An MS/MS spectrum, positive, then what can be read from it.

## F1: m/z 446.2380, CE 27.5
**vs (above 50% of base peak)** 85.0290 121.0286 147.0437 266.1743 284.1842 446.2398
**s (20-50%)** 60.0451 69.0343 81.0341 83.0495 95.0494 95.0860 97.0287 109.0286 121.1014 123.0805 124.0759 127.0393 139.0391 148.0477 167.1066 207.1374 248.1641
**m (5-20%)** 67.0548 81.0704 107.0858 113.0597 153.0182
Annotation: Best ion formula, uncertain: C21H36NO9+. (p = 0.61).
Assigned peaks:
- 446.2398 C21H36NO9+ precursor
- 248.1641 C15H22NO2+
- 207.1374 C13H19O2+
- 167.1066 C10H15O2+
- 153.0182 C7H5O4+
- 147.0437 C9H7O2+
- 139.0391 C7H7O3+
- 127.0393 C6H7O3+
- 124.0759 C7H10NO+
- 123.0805 C8H11O+
- 121.1014 C9H13+
- 121.0286 C7H5O2+
- 113.0597 C6H9O2+
- 109.0286 C6H5O2+
- 107.0858 C8H11+
- 97.0287 C5H5O2+
- 95.0860 C7H11+
- 95.0494 C6H7O+
- 85.0290 C4H5O2+
- 83.0495 C5H7O+
- 81.0704 C6H9+
- 81.0341 C5H5O+
- 69.0343 C4H5O+
- 67.0548 C5H7+
- 60.0451 C2H6NO+

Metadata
Source given for the study: Quercus aliena var. acutiserrata
Mass spectrometer: Q Exactive
Dataset: Reference metabolome of Quercus aliena var. acutiserrata, several tissues, redundant spectra removed
